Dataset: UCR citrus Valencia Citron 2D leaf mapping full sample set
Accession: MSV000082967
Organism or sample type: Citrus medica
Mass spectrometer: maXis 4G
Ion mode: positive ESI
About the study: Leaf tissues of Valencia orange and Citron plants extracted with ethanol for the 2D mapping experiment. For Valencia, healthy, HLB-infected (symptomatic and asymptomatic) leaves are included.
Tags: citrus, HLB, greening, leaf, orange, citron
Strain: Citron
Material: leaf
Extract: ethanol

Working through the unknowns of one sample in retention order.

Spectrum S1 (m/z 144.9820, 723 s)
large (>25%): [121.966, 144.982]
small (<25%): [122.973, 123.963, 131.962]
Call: Likely inorganic or metal-containing ion. Confidence 0.80.

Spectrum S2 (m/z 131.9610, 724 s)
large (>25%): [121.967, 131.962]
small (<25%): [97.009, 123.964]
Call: Likely inorganic or metal-containing ion. A better scan would help confirm this. Confidence 0.72.

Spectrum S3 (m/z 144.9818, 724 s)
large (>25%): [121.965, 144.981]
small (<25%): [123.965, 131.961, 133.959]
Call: Likely inorganic or metal-containing ion. Confidence 0.80.

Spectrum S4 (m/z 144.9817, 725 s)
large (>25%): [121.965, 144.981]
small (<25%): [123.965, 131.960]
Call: Likely inorganic or metal-containing ion. Confidence 0.80.

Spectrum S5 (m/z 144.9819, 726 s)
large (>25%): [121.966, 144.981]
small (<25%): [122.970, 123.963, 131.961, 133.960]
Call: Likely inorganic or metal-containing ion. Confidence 0.80.

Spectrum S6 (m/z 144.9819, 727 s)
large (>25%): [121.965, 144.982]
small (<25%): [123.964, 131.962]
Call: Likely inorganic or metal-containing ion. Confidence 0.80.

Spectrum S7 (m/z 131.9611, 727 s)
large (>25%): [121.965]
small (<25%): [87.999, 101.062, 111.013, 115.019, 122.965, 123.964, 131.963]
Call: Likely inorganic or metal-containing ion. A better scan would help confirm this. Confidence 0.74.

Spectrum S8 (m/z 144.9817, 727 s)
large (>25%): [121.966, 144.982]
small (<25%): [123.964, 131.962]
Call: Likely inorganic or metal-containing ion. Confidence 0.80.

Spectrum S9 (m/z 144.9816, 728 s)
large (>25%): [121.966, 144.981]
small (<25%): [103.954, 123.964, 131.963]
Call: Likely inorganic or metal-containing ion. Confidence 0.80.

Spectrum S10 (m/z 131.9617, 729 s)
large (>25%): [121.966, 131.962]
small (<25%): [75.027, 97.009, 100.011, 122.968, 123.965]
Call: Likely inorganic or metal-containing ion. A better scan would help confirm this. Confidence 0.75.

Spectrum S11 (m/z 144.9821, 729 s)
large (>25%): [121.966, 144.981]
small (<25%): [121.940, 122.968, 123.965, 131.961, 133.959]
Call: Likely inorganic or metal-containing ion. Confidence 0.80.

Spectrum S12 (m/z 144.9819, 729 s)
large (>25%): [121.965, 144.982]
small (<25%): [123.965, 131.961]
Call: Likely inorganic or metal-containing ion. Confidence 0.80.

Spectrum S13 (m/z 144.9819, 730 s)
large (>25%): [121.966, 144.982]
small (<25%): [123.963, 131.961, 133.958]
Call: Likely inorganic or metal-containing ion. Confidence 0.80.

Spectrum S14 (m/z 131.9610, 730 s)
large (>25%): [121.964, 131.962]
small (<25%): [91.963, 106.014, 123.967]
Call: Likely inorganic or metal-containing ion. A better scan would help confirm this. Confidence 0.72.

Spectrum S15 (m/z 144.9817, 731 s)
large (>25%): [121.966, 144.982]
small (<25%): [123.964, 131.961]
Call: Likely inorganic or metal-containing ion. Confidence 0.80.

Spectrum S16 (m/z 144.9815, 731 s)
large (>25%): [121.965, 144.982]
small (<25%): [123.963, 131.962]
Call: Likely inorganic or metal-containing ion. Confidence 0.80.

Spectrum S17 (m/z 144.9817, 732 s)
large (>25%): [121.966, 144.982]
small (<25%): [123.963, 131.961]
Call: Likely inorganic or metal-containing ion. Confidence 0.80.

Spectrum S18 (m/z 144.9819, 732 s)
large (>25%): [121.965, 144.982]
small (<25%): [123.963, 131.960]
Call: Likely inorganic or metal-containing ion. Confidence 0.80.

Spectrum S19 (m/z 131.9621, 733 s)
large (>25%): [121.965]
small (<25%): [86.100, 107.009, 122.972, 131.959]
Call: Likely inorganic or metal-containing ion. A better scan would help confirm this. Confidence 0.50.

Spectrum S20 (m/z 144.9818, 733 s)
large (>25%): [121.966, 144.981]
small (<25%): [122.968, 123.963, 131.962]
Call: Likely inorganic or metal-containing ion. Confidence 0.80.

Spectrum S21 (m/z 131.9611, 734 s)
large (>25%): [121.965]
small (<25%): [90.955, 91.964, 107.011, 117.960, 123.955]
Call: Likely inorganic or metal-containing ion. A better scan would help confirm this. Confidence 0.71.

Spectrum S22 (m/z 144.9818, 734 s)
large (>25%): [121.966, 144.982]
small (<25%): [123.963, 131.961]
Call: Likely inorganic or metal-containing ion. Confidence 0.80.

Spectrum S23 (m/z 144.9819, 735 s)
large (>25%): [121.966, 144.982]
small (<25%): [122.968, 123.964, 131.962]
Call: Likely inorganic or metal-containing ion. Confidence 0.80.

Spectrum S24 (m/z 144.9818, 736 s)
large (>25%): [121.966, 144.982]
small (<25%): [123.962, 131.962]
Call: Likely inorganic or metal-containing ion. Confidence 0.80.

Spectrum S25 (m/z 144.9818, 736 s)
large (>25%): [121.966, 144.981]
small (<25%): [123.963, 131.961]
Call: Likely inorganic or metal-containing ion. Confidence 0.80.
